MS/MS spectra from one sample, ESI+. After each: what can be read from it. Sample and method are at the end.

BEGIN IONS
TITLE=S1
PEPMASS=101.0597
83.0854 999
73.0647 709 C4H9O+ loss of CO
55.0545 675 C4H7+ loss of CH2O2
59.0494 249 C3H7O+ loss of C2H2O
101.0598 151 C5H9O2+ precursor
69.0337 101 C4H5O+ loss of CH4O
57.0701 64 C4H9+ loss of CO2
59.9305 52
END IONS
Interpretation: Ion C5H9O2+, likely [M+H]+ of C5H8O2; structure open. Elutes at 66 s.
Ranked candidates for C5H8O2 [M+H]+: Methyl methacrylate, C=C(C)C(=O)OC (20%); Tiglic acid, CC=C(C)C(=O)O (5%); something else (75%)

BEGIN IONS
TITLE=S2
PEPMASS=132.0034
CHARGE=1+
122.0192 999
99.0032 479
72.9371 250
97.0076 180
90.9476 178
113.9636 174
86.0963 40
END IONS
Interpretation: Likely inorganic or metal-containing ion. This scan alone may not settle the call. Elutes at 72 s.

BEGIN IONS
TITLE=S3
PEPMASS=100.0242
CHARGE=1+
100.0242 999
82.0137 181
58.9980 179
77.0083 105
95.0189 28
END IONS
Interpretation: Reads as magnesium adduct ion (MgC2H6NO2+). Elutes at 72 s.

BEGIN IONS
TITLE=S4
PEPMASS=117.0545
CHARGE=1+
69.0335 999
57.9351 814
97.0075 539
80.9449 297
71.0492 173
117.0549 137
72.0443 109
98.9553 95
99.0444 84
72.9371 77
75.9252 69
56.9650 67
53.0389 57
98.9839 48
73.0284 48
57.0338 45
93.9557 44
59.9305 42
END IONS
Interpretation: Ion C5H9O3+, likely [M+H]+ of C5H8O3; structure open. Elutes at 67 s.

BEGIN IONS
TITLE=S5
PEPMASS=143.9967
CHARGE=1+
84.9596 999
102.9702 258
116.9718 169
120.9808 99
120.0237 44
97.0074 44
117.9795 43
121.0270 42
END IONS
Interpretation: Likely inorganic or metal-containing ion. Elutes at 72 s.

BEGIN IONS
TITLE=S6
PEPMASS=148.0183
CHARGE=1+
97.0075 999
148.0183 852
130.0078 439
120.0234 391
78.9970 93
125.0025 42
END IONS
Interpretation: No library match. Formula: undetermined. Losses from the precursor: H2O to 130.0078, CO to 120.0234. Elutes at 68 s.

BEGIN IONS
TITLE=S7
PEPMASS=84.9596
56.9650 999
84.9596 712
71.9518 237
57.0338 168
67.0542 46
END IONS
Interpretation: Likely inorganic or metal-containing ion. Elutes at 67 s.

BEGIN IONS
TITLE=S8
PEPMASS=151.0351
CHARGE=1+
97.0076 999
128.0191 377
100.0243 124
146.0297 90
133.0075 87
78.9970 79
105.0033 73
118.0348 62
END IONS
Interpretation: Reads as magnesium adduct ion (MgC5H7N2O2+). This scan alone may not settle the call. Elutes at 71 s.

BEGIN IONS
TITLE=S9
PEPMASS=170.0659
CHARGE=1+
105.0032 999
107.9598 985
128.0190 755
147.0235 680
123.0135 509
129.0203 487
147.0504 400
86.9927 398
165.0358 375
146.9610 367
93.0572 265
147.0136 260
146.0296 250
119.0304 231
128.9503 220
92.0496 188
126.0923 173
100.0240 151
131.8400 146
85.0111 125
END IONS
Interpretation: Reads as magnesium adduct ion (MgC6H12NO3+). This scan alone may not settle the call. Elutes at 73 s.

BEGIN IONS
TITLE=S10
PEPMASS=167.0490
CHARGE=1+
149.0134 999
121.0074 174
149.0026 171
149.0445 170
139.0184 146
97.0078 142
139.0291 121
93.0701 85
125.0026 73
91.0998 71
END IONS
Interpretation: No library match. Formula: undetermined. Losses from the precursor: C2H4 to 139.0184, C2H6O to 121.0074. By mass alone: 93.0701 C7H9+. Elutes at 69 s.

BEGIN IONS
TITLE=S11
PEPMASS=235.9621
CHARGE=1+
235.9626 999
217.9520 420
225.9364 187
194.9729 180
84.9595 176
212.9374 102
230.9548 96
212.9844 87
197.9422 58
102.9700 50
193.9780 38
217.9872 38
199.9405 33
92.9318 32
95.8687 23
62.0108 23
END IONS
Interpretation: Likely inorganic or metal-containing ion. Elutes at 73 s.

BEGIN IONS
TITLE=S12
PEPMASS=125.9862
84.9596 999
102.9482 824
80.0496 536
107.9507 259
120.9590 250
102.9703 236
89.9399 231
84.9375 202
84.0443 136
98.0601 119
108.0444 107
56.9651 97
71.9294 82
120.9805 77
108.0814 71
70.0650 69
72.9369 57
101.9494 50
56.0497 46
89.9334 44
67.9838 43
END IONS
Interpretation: Likely inorganic or metal-containing ion. Elutes at 66 s.

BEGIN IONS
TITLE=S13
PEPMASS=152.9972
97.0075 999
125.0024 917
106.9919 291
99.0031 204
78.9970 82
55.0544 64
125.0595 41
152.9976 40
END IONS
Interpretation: Likely metal adduct ion. Elutes at 70 s.

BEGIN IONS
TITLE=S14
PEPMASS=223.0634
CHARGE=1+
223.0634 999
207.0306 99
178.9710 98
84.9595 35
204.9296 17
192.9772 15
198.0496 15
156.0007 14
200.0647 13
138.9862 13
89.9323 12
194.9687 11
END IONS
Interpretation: Reads as magnesium adduct ion (MgC10H15O2S+). This scan alone may not settle the call. Elutes at 73 s.

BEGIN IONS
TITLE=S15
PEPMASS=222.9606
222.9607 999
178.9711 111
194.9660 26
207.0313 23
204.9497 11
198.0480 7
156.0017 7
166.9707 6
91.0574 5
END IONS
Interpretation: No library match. Formula: undetermined. Losses from the precursor: H2O to 204.9497, CO to 194.9660, CO2 to 178.9711. Elutes at 70 s.

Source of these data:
Source: Homo sapiens
Method: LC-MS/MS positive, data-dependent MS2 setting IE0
Treatment: vegan diet
Material: stool
Extract: lyophilized
Dataset: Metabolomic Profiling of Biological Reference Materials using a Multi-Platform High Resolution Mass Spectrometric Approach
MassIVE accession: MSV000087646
